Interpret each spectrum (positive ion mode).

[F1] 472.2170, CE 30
165.0909	1.00 <C10H13O2+>
279.1589	0.44 <C16H23O4+>
472.2174	0.11 <C22H34NO10+ (precursor)>
261.1481	0.10 <C16H21O3+>
226.8456	0.06
141.0181	0.05 <C6H5O4+>
455.2473	0.03
127.0752	0.03
437.1803	0.03
Call: [M+NH4]+ of C22H30O10; probably alpha-CEHC glucuronide, Cc1c(C)c2c(c(C)c1OC1OC(C(=O)O)C(O)C(O)C1O)CCC(C)(CCC(=O)O)O2 or a near isomer. Likely class: Organooxygen compounds. Estimated probability 0.85.
Candidates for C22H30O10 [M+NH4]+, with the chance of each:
alpha-CEHC glucuronide, Cc1c(C)c2c(c(C)c1OC1OC(C(=O)O)C(O)C(O)C1O)CCC(C)(CCC(=O)O)O2, p=0.36
other, p=0.64

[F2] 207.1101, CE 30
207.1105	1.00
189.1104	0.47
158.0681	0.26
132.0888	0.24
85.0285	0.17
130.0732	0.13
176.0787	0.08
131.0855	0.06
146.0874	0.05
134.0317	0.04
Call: Composition C9H16N2NaO2+; not identified further. Another ion of the same compound would help confirm this.

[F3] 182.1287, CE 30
182.1284	1.00 <C9H16N3O+ (precursor)>
139.0741	0.18 <C6H9N3O+•>
126.0661	0.10 <C5H8N3O+ (loss of C4H8)>
125.0537	0.07
164.0708	0.06
124.0505	0.05 <C5H6N3O+ (loss of C4H10)>
136.0757	0.05 <C8H10NO+ (loss of CH6N2)>
140.0818	0.04 <C6H10N3O+ (loss of C3H6)>
112.1120	0.03 <C7H14N+ (loss of C2H2N2O)>
153.0897	0.02 <C7H11N3O+•>
Call: C9H16N3O+; most likely C9H15N3O as [M+H]+. No structure assigned. Estimated probability 0.85.

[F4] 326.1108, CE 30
326.1111	1.00 <C15H17N3NaO4+ (precursor)>
85.0285	0.27 <C4H5O2+>
183.1015	0.08 <C10H15O3+>
165.0910	0.06 <C10H13O2+>
309.0848	0.06 <C15H14N2NaO4+ (loss of NH3)>
123.0528	0.05 <C4H8N2NaO+>
169.0583	0.04 <C5H10N2NaO3+>
152.0317	0.04 <C5H7NNaO3+>
267.1223	0.03
281.0895	0.03 <C14H14N2NaO3+ (loss of CH3NO)>
Call: [M+Na]+ of C15H17N3O4; best candidate, uncertain: indol-3-ylacetylglutamine, NC(=O)CCC(NC(=O)Cc1c[nH]c2ccccc12)C(=O)O. Likely class: Carboxylic acids and derivatives. Another ion of the same compound would help confirm this. Estimated probability 0.64.

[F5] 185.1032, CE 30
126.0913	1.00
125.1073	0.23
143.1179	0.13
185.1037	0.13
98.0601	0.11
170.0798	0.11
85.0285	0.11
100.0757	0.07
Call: C7H13N4O2+; most likely C7H12N4O2 as [M+H]+. No structure assigned.

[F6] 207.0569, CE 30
207.0571	1.00 <C12H12ClO+ (precursor)>
125.0152	0.78 <C7H6Cl+ (loss of C5H6O)>
170.0726	0.58
179.0437	0.57
142.0777	0.52 <C11H10+•>
179.0619	0.28 <C11H12Cl+ (loss of CO)>
141.0699	0.25 <C11H9+ (loss of CH3ClO)>
152.0621	0.24
169.0648	0.18
146.0874	0.15
Call: Composition C12H12ClO+; not identified further. This scan alone may not settle the call. Estimated probability 0.97.
Candidates, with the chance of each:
2-(2-chlorophenyl)-2-hydroxycyclohexan-1-one, O=C1CCCCC1(O)c1ccccc1Cl as [M+H-H2O]+, p=0.20
2-(4-chlorophenyl)cyclohex-2-en-1-one, O=C1CCCC=C1c1ccc(Cl)cc1 as [M+H]+, p=0.04
2-[(2-chlorophenyl)methylidene]cyclopentan-1-one, O=C1CCCC1=Cc1ccccc1Cl as [M+H]+, p=0.03
other, p=0.73

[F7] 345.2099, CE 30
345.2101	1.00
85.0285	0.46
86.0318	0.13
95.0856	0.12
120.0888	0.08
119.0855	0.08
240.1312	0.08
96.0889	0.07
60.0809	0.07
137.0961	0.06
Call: Probably CAR 10:2;O2, C17H29NO6, as [M+H]+. What was isolated is the M+1 isotope of that ion. Estimated probability 0.76.

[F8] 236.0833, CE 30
236.0837	1.00 <C13H15ClNO+ (precursor)>
205.0415	0.61 <C12H10ClO+ (loss of CH5N)>
177.0466	0.52 <C11H10Cl+ (loss of C2H5NO)>
142.0778	0.29 <C11H10+•>
218.0730	0.15 <C13H13ClN+ (loss of H2O)>
170.0726	0.12 <C9H13ClN+ (loss of C4H2O)>
152.0263	0.08 <C8H7ClN+ (loss of C5H8O)>
141.0700	0.08 <C11H9+ (loss of C2H6ClNO)>
169.0652	0.04
187.0310	0.03 <C12H8Cl+ (loss of CH7NO)>
Call: [M+H]+ of C13H14ClNO; best candidate, uncertain: 6-(2-chlorophenyl)-6-(methylamino)cyclohex-2-en-1-one, CNC1(c2ccccc2Cl)CCC=CC1=O. Likely class: Benzene and substituted derivatives. Estimated probability 0.52.
Candidates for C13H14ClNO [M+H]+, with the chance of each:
6-(2-chlorophenyl)-6-(methylamino)cyclohex-2-en-1-one, CNC1(c2ccccc2Cl)CCC=CC1=O, p=0.52
other, p=0.48
